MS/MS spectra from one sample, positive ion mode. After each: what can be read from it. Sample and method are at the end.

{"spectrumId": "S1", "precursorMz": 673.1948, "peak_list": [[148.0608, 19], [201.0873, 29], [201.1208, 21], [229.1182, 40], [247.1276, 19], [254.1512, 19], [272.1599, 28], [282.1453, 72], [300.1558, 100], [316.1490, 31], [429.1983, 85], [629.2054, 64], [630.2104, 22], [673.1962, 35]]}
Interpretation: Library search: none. Formula: undetermined. Neutral losses: CO2 to 629.2054. Elutes at 200 s.

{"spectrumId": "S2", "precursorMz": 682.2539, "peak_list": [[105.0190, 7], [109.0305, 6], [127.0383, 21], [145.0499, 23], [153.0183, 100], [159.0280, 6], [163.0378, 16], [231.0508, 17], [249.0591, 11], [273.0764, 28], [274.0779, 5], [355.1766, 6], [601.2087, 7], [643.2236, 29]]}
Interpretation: Best ion formula, uncertain: C28H44NO18+. Elutes at 212 s.
Peaks:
  355.1766 C18H27O7+
  273.0764 C15H13O5+
  249.0591 C9H13O8+
  231.0508 C9H11O7+
  159.0280 C6H7O5+
  153.0183 C7H5O4+
  145.0499 C6H9O4+
  127.0383 C6H7O3+
  105.0190 C3H5O4+

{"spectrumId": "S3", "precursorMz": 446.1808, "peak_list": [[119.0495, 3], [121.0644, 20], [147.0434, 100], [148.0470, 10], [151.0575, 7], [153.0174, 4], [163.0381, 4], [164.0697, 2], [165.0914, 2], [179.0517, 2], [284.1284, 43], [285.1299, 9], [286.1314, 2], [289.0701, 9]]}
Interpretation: [M+H]+ of C23H27NO8; a weak lead is O=C(C=Cc1ccc(OC2OC(CO)C(O)C(O)C2O)cc1)NCCc1ccc(O)cc1 or something close to it. Elutes at 221 s.
Possible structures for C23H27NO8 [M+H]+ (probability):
  O=C(C=Cc1ccc(O)cc1)NCCc1ccc(OC2OC(CO)C(O)C(O)C2O)cc1 (30%)
  O=C(C=Cc1ccc(OC2OC(CO)C(O)C(O)C2O)cc1)NCCc1ccc(O)cc1 (30%)
  none of these (40%)
Peaks:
  289.0701 C15H13O6+
  284.1284 C17H18NO3+
  163.0381 C9H7O3+
  147.0434 C9H7O2+
  121.0644 C8H9O+

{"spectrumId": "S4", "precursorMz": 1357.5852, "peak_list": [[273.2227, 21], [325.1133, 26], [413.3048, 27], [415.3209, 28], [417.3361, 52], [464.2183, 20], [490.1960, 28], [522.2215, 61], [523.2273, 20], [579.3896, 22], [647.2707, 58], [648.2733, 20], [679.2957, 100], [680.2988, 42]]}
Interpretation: Ion formula C70H85N8O20+; adduct and structure open. This ion alone may not settle the call. Much of the strong signal is not assigned to this ion. Elutes at 261 s.

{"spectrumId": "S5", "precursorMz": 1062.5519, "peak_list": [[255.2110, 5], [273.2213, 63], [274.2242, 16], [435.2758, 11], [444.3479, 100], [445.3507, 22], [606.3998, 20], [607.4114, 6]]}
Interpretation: Best ion formula, uncertain: C52H85O22+. The selected precursor is its M+1 isotope peak. Elutes at 338 s.

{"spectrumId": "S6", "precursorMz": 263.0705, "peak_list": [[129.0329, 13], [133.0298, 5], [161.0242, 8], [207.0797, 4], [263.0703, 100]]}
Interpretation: Tentatively 2-phenylfuro[2,3-h]chromen-4-one, O=c1cc(-c2ccccc2)oc2c1ccc1occc12 (C17H10O3, [M+H]+). Likely class: Flavonoids. Elutes at 371 s.
Possible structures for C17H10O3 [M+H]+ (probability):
  2-phenylfuro[2,3-h]chromen-4-one, O=c1cc(-c2ccccc2)oc2c1ccc1occc12 (58%)
  7-phenylfuro[3,2-g]chromen-5-one, O=c1cc(-c2ccccc2)oc2cc3occc3cc12 (11%)
  8-phenylfuro[3,2-h]chromen-6-one, O=c1cc(-c2ccccc2)oc2c1ccc1ccoc12 (7%)
  none of these (24%)
Peaks:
  263.0703 C17H11O3+ (precursor)
  207.0797 C15H11O+ loss of C2O2
  161.0242 C9H5O3+
  129.0329 C9H5O+

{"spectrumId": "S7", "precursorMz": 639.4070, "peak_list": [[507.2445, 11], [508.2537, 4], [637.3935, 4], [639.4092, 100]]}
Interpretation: Best ion formula, uncertain: C33H60NaO10+. A better scan would help confirm this. Elutes at 449 s.

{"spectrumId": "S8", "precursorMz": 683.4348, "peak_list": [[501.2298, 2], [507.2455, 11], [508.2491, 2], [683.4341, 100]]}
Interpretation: Best ion formula, uncertain: C35H64NaO11+. This ion alone may not settle the call. Elutes at 449 s.

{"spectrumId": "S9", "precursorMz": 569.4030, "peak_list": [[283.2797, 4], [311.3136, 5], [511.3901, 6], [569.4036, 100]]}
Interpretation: Best ion formula, uncertain: C30H58NaO8+. This ion alone may not settle the call. Elutes at 554 s.

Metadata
Source given for the study: food metagenome
MS platform: maXis
Preparation in this study: Ethanol extraction of food and beverage samples; C18 reversed-phase UHPLC; Bruker maXis Impact Q-TOF; positive polarity LC-MS/MS with ramped collision energies.
Method: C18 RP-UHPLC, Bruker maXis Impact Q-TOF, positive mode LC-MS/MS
Material: food and beverage
Extract: ethanol
Data set: Global Foodomics dataset 3500
Keywords: food
